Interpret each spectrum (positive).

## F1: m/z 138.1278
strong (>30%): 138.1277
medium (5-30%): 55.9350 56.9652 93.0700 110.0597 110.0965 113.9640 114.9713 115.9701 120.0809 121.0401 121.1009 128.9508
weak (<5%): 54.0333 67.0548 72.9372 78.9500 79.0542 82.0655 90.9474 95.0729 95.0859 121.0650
The ion is C9H16N+. tR 0.9 min.

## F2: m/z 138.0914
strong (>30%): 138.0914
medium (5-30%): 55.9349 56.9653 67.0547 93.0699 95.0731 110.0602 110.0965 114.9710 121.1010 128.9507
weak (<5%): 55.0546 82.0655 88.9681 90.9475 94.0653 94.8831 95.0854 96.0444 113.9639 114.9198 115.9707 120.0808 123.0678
The ion is C8H12NO+. tR 0.9 min.

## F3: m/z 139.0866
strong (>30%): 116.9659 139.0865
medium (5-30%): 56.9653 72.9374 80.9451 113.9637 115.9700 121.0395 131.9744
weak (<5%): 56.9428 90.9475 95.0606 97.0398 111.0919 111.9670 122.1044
Ion formula probably C7H11N2O+. tR 0.8 min.

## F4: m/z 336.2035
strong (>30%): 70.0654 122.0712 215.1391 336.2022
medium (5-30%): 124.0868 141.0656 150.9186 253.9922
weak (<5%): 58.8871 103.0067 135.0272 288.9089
Small ions: 141.0656 C6H9N2O2+, 124.0868 C6H10N3+, 122.0712 C6H8N3+, 70.0654 C4H8N+. Often a marker: 70.0654 (proline immonium); isomers are possible. Candidate ion formulas, none certain: C16H26N5O3+ (69% of fragment height). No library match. tR 0.8 min.

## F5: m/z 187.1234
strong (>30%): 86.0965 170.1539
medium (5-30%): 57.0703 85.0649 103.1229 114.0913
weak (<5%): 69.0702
Ion formula probably C12H15N2+. tR 0.9 min.

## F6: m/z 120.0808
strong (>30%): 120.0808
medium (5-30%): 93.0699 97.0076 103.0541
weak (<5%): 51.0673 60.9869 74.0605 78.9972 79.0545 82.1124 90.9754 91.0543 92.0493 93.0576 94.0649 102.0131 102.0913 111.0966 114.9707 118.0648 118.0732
The ion is C8H10N+. tR 1.0 min.

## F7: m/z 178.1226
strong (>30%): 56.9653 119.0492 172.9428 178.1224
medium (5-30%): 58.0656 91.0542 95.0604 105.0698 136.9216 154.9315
Ion formula probably C11H16NO+. tR 0.9 min.

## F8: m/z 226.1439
strong (>30%): 140.0705 [C7H10NO2+] 226.1437 [C12H20NO3+ (precursor)]
medium (5-30%): 69.0703 [C5H9+]
weak (<5%): 52.9499 72.0978 82.9454 209.1285
Likely formula C12H19NO3 ([M+H]+, ion C12H20NO3+). (p = 0.72). tR 0.9 min.

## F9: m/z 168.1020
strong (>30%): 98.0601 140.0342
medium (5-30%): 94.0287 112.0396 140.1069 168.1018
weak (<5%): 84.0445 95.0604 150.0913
Likely formula C9H13NO2 ([M+H]+, ion C9H14NO2+). tR 0.8 min.

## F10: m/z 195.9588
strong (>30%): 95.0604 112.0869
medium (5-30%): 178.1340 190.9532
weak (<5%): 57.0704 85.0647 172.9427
Likely inorganic or metal-containing ion. A better scan would help confirm this. (p = 0.78). tR 0.8 min.

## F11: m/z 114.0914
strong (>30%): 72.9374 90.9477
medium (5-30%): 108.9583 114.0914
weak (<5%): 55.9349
Ion formula probably C6H12NO+. Some main peaks are unassigned, so the spectrum may be mixed. tR 0.8 min.

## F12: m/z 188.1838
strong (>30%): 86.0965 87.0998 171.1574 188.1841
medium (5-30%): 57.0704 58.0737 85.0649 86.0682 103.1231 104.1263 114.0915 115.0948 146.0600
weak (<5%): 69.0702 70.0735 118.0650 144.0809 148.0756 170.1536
The ion is C10H23N2O+. What was isolated is the M+1 isotope of that ion. tR 1.0 min.

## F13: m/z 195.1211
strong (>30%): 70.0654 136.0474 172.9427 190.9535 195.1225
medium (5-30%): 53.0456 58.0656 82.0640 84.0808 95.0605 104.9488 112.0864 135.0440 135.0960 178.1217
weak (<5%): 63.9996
Ion formula probably C11H16NO2+. What was isolated is the M+1 isotope of that ion. tR 0.8 min.

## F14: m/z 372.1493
strong (>30%): 182.0923 [C8H12N3O2+]
medium (5-30%): 64.9288 102.0732 105.9177 139.0326 [C6H7N2S+] 158.0838 [C10H10N2+•] 159.0918 [C10H11N2+] 181.0653 [C13H9O+] 189.0483 [C10H9N2S+] 372.1492 [C18H22N5O2S+ (precursor)]
Ion formula probably C18H22N5O2S+. (p = 0.62). tR 0.9 min.

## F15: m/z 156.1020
strong (>30%): 156.1020 [C8H14NO2+ (precursor)]
medium (5-30%): 98.0600 [C5H8NO+] 110.0599 [C6H8NO+] 110.0714 110.0966 [C7H12N+] 112.0755 [C6H10NO+] 113.9636 126.0915 [C7H12NO+] 138.0914 [C8H12NO+]
weak (<5%): 56.9652 72.9375 81.0703 [C6H9+] 86.0601 [C4H8NO+] 90.9479
Likely formula C8H13NO2 ([M+H]+, ion C8H14NO2+). (p = 0.86). tR 0.7 min.
Structure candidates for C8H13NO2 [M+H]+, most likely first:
Retronecine, OCC1=CCN2CCC(O)C12 (0.12)
C[N+]1([O-])C2C=CC1CC(O)C2 (in silico) (0.03)
not listed (0.85)

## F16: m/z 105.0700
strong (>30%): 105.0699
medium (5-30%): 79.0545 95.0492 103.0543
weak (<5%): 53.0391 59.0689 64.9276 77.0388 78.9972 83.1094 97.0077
The ion is C8H9+. tR 1.0 min.

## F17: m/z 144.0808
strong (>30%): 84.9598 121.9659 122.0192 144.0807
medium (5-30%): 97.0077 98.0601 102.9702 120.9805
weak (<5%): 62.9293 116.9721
Ion formula probably C10H10N+. A better scan would help confirm this. Some main peaks are unassigned, so the spectrum may be mixed. tR 0.9 min.

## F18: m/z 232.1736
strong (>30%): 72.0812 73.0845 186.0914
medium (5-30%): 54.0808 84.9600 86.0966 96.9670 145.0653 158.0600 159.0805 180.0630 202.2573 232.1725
The ion is C11H23N2O3+. What was isolated is the M+1 isotope of that ion. tR 1.0 min.

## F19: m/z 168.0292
strong (>30%): 98.0601 140.0342 [C6H6NO3+] 168.0291 [C7H6NO4+ (precursor)]
medium (5-30%): 112.0395 [C5H6NO2+] 140.1069 150.0918
weak (<5%): 84.0444 [C4H6NO+] 94.0288 [C5H4NO+] 95.0601 96.0807 112.1118 116.9663 122.0965 139.9816 150.0551
Likely formula C7H5NO4 ([M+H]+, ion C7H6NO4+). A better scan would help confirm this. (p = 0.84). tR 0.8 min.
Structure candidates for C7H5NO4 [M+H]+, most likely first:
2,6-Pyridinedicarboxylic acid, O=C(O)c1cccc(C(=O)O)n1 (0.11)
Lutidinic acid, O=C(O)c1ccnc(C(=O)O)c1 (0.07)
Dinicotinic acid, O=C(O)c1cncc(C(=O)O)c1 (0.04)
6-formyl-4-oxo-1H-pyridine-2-carboxylic acid, O=Cc1cc(=O)cc(C(=O)O)[nH]1 (0.03)
not listed (0.75)

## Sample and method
Source given for the study: environmental samples
Acquired on: Q Exactive
Preparation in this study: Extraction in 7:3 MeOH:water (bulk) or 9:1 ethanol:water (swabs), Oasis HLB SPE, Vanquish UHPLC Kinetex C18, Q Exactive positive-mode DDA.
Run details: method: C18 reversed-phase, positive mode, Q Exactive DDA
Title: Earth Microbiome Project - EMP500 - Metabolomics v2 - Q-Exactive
